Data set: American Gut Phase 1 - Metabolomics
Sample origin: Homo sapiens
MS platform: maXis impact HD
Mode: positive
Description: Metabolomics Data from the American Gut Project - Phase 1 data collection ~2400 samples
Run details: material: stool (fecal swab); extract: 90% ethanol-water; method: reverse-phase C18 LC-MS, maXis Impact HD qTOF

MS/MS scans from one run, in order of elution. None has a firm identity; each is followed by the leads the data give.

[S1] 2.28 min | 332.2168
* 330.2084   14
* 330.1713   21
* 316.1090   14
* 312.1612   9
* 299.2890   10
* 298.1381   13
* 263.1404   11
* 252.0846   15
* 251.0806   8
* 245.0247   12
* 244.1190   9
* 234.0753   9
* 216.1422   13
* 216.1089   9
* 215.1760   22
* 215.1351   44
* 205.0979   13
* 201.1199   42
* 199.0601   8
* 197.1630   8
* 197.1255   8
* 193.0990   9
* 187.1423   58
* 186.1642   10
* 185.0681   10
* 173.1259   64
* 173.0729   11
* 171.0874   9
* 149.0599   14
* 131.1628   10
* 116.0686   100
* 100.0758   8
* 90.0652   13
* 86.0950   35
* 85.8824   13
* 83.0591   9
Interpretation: Best ion formula, uncertain: C15H30N3O5+. The call may need more than this one scan.

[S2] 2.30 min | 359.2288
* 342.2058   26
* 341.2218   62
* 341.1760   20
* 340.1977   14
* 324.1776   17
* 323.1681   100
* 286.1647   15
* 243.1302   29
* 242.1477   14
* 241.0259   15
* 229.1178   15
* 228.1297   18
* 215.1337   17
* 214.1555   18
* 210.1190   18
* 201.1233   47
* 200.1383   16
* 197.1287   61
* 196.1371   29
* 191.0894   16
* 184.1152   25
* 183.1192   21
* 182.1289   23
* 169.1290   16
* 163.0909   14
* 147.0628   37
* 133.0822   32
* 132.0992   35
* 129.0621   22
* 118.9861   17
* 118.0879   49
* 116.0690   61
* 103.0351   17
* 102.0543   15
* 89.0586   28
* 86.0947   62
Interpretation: Best ion formula, uncertain: C16H31N4O5+. Another ion of the same compound would help confirm this.

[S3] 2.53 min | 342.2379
* 342.2389   7 C17H32N3O4+ (precursor)
* 340.1572   7
* 340.1198   15
* 327.1856   7
* 325.1469   5
* 324.1032   6
* 306.1255   8
* 274.1579   6
* 260.0519   5
* 258.8450   5
* 239.1487   6
* 239.0532   7
* 231.1248   7
* 231.0974   5
* 229.1534   14 C11H21N2O3+ (loss of C6H11NO)
* 228.1771   17
* 227.1756   70
* 223.1200   7
* 209.1097   6
* 205.0619   5
* 200.0440   6
* 199.1786   70 C11H23N2O+ (loss of C6H9NO3)
* 197.1174   6
* 190.9768   5
* 185.1346   7
* 182.1161   5 C10H16NO2+ (loss of C7H16N2O2)
* 163.0728   6
* 150.0616   5
* 145.0507   5
* 117.0735   9
* 116.0688   100 C5H10NO2+
* 111.0798   5 C7H11O+
* 110.0678   7
* 102.8806   5
* 89.0601   5
* 86.0946   71
Interpretation: C17H32N3O4+; most likely C17H31N3O4 as [M+H]+. No structure assigned. A better scan would help confirm this. Estimated probability 0.76.
Ranked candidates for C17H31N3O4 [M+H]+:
  Leu-Ile-Pro, CCC(C)C(NC(=O)C(N)CC(C)C)C(=O)N1CCCC1C(=O)O: 15%
  Leu-Leu-Pro, CC(C)CC(N)C(=O)NC(CC(C)C)C(=O)N1CCCC1C(=O)O: 13%
  Ile-Leu-Pro, CCC(C)C(N)C(=O)NC(CC(C)C)C(=O)N1CCCC1C(=O)O: 12%
  Ile-Ile-Pro, CCC(C)C(N)C(=O)NC(C(=O)N1CCCC1C(=O)O)C(C)CC: 11%
  none of these: 49%

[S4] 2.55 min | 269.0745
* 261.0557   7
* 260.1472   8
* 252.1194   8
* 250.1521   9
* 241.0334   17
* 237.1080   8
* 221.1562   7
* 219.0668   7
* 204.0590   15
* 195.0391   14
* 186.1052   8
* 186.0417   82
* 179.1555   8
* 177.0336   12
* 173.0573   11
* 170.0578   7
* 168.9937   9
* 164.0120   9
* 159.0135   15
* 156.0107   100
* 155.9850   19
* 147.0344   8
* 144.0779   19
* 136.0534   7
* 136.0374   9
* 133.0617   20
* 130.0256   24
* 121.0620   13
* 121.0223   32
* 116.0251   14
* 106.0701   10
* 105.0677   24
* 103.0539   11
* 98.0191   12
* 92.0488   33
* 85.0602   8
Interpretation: Fragments with one fitting formula: 103.0539 C8H7+, 92.0488 C6H6N+.

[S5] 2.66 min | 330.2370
* 330.2408   24
* 328.2095   6
* 328.1712   9
* 328.1224   14
* 301.0892   6
* 295.0898   9
* 294.7876   5
* 288.2133   5 C15H30NO4+ (loss of CH2N2)
* 280.1798   5
* 278.0923   6
* 261.0252   5
* 259.8209   6
* 257.1110   10
* 246.0699   5
* 239.1231   6
* 231.1696   32 C11H23N2O3+ (loss of C5H9NO)
* 215.1378   6 C10H19N2O3+ (loss of C6H13NO)
* 213.1554   9
* 202.1179   5
* 201.1213   56 C9H17N2O3+ (loss of C7H15NO)
* 200.1360   7
* 199.1419   100 C10H19N2O2+ (loss of C6H13NO2)
* 199.1016   6
* 192.0969   5 C6H14N3O4+ (loss of C10H18)
* 185.1625   23 C10H21N2O+ (loss of C6H11NO3)
* 173.1257   63
* 173.0577   6 C11H9O2+ (loss of C5H23N3O2)
* 171.1478   58 C9H19N2O+ (loss of C7H13NO3)
* 168.8219   5
* 165.0487   5
* 152.0556   6
* 133.0796   8
* 132.0993   8
* 131.0718   9
* 89.0572   6
* 86.0948   48 C5H12N+
Interpretation: Best ion formula, uncertain: C16H32N3O4+. A better scan would help confirm this. Estimated probability 0.69.
Ranked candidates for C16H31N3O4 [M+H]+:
  Leu-Val-Val, CC(C)CC(N)C(=O)NC(C(=O)NC(C(=O)O)C(C)C)C(C)C: 13%
  Ile-Val-Val, CCC(C)C(N)C(=O)NC(C(=O)NC(C(=O)O)C(C)C)C(C)C: 7%
  Val-Leu-Val, CC(C)CC(NC(=O)C(N)C(C)C)C(=O)NC(C(=O)O)C(C)C: 6%
  Val-Ile-Val, CCC(C)C(NC(=O)C(N)C(C)C)C(=O)NC(C(=O)O)C(C)C: 5%
  none of these: 69%

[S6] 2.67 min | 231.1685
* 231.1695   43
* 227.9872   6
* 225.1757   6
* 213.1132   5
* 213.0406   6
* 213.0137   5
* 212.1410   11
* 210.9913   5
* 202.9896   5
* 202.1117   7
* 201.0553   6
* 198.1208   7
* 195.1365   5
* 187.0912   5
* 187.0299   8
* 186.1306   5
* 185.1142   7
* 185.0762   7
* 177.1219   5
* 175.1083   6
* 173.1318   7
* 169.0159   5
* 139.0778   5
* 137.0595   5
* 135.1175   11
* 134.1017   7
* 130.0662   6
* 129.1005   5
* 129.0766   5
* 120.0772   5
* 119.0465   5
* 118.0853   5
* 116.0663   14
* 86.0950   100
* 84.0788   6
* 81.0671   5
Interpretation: Fragments with one fitting formula: 86.0950 C5H12N+.

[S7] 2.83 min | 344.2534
* 344.2519   23 C17H34N3O4+ (precursor)
* 342.2446   15
* 342.0969   11
* 327.0872   8
* 294.0956   6
* 285.0747   11
* 284.1178   7
* 283.0435   6
* 265.1054   7
* 262.1584   7
* 245.1837   11 C12H25N2O3+ (loss of C5H9NO)
* 245.1413   7
* 235.0569   16
* 233.1467   10 C10H21N2O4+ (loss of C7H13N)
* 231.1708   22
* 228.1878   11
* 227.1729   35 C12H23N2O2+ (loss of C5H11NO2)
* 227.0438   8
* 215.1049   9
* 214.1663   17
* 213.1588   100 C11H21N2O2+ (loss of C6H13NO2)
* 199.9781   7
* 199.1783   21 C11H23N2O+ (loss of C6H11NO3)
* 187.1350   7
* 186.1720   14
* 185.1634   41 C10H21N2O+ (loss of C7H13NO3)
* 184.1404   7
* 179.1564   6
* 176.0497   6
* 175.0358   16
* 155.0436   9 C6H7N2O3+ (loss of C11H27NO)
* 141.0529   7 C7H9O3+
* 132.1003   20 C6H14NO2+
* 87.0967   10
* 86.0945   86
* 81.0669   6
Interpretation: Composition C17H34N3O4+; not identified further. A better scan would help confirm this. Estimated probability 0.91.
Ranked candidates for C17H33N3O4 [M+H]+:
  Ile-Val-Ile, CCC(C)C(N)C(=O)NC(C(=O)NC(C(=O)O)C(C)CC)C(C)C: 12%
  Val-Ile-Leu, CCC(C)C(NC(=O)C(N)C(C)C)C(=O)NC(CC(C)C)C(=O)O: 6%
  Val-Ile-Ile, CCC(C)C(NC(=O)C(NC(=O)C(N)C(C)C)C(C)CC)C(=O)O: 4%
  Ile-Val-Leu, CCC(C)C(N)C(=O)NC(C(=O)NC(CC(C)C)C(=O)O)C(C)C: 4%
  none of these: 74%

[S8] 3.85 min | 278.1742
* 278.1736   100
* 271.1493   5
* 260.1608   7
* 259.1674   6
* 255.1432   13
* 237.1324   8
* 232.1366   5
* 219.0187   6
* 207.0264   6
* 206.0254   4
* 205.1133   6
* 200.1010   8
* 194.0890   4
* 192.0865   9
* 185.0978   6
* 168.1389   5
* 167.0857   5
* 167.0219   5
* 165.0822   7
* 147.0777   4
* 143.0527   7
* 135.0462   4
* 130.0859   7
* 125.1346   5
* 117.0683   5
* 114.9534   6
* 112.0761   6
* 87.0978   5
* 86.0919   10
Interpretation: Composition C16H24NO3+; not identified further. A better scan would help confirm this.

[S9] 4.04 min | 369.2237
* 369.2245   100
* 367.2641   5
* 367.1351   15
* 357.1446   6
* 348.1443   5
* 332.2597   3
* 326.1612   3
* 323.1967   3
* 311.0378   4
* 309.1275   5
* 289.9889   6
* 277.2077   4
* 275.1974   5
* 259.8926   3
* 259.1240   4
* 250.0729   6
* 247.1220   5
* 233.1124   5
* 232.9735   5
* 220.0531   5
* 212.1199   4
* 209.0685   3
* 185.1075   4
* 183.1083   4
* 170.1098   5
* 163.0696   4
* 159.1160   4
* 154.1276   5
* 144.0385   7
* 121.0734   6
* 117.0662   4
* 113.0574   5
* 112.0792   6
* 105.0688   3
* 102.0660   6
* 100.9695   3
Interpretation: Fragments with one fitting formula: 159.1160 C12H15+, 105.0688 C8H9+.

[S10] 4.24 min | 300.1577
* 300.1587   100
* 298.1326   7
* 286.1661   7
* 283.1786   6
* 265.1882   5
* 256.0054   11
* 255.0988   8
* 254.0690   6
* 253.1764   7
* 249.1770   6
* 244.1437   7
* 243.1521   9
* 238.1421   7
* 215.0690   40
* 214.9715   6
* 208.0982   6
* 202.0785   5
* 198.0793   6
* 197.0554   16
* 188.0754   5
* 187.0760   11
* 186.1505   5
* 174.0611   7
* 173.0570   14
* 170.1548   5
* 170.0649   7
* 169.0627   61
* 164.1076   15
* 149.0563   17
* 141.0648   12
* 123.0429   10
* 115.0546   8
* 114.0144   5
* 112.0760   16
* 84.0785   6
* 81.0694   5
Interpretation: Best ion formula, uncertain: C18H22NO3+. A better scan would help confirm this.

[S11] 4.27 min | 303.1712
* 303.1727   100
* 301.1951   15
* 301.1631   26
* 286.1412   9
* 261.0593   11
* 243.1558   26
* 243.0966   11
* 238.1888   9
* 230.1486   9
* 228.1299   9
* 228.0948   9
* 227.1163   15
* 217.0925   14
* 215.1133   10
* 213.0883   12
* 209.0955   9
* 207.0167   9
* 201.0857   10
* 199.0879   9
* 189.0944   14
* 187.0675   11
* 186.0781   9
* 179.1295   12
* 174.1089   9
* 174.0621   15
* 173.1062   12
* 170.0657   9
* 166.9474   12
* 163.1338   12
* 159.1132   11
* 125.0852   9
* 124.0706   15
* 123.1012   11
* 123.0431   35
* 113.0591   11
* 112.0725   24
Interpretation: Neutral losses: NH3 to 286.1412. Fragments with one fitting formula: 113.0591 C6H9O2+.

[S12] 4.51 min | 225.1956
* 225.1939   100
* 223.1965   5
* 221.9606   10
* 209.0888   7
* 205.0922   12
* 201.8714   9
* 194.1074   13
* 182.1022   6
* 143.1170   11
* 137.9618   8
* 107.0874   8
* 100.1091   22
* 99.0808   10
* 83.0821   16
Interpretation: Best ion formula, uncertain: C13H25N2O+.

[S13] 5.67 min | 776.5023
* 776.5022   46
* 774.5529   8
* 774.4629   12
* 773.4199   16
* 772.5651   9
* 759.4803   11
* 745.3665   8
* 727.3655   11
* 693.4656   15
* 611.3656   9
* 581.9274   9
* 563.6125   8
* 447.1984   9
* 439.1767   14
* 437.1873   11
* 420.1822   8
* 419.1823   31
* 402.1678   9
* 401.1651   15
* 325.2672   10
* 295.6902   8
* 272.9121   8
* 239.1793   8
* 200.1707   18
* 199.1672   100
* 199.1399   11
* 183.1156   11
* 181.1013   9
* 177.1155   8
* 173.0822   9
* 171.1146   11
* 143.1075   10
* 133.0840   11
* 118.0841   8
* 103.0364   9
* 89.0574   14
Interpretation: Fragments with one fitting formula: 171.1146 C13H15+.

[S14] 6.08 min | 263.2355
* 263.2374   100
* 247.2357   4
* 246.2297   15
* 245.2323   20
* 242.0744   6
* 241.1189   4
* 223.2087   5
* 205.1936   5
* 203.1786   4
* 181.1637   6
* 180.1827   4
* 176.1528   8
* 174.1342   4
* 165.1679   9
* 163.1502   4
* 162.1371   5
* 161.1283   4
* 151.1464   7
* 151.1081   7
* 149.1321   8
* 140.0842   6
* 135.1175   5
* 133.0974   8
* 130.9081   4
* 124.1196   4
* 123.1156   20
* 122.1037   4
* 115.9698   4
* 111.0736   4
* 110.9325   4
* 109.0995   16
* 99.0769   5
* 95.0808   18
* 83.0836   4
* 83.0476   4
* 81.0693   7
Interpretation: Fragments with one fitting formula: 151.1464 C11H19+, 149.1321 C11H17+, 123.1156 C9H15+, 109.0995 C8H13+, 81.0693 C6H9+.

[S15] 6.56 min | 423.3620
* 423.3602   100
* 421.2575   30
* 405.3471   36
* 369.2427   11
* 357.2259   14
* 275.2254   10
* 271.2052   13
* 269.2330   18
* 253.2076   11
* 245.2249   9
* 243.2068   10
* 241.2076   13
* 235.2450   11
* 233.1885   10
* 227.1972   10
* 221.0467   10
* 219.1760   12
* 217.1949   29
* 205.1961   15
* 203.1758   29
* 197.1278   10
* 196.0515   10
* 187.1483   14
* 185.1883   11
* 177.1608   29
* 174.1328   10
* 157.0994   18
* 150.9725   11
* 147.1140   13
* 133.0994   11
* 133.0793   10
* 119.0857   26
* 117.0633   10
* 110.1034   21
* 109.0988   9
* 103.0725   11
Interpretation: Best ion formula, uncertain: C30H47O+.

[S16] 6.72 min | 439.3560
* 439.3558   100 C30H47O2+ (precursor)
* 437.3155   9
* 422.3539   6
* 421.3511   27
* 409.3412   19 C29H45O+ (loss of CH2O)
* 379.2950   6 C27H39O+ (loss of C3H8O)
* 313.2492   6 C22H33O+ (loss of C8H14O)
* 299.2332   9 C21H31O+ (loss of C9H16O)
* 285.2202   11 C20H29O+ (loss of C10H18O)
* 274.2245   6
* 273.2197   9 C19H29O+ (loss of C11H18O)
* 259.2015   6
* 245.1886   35 C17H25O+ (loss of C13H22O)
* 234.1902   6
* 231.1699   6
* 227.2029   9
* 227.1760   14 C17H23+
* 219.1728   18 C15H23O+
* 208.1762   8
* 207.1709   14
* 193.1575   15 C13H21O+
* 175.1447   11
* 173.1324   6
* 163.1140   6
* 161.1319   9 C12H17+
* 159.1148   21 C12H15+
* 149.1306   24 C11H17+
* 139.1092   11
* 137.1281   7
* 135.1164   15 C10H15+
* 122.0993   6
* 121.0990   8
* 119.0823   6
* 109.1010   6 C8H13+
* 107.0837   11 C8H11+
* 95.0840   21 C7H11+
Interpretation: Best ion formula, uncertain: C30H47O2+. Estimated probability 0.80.
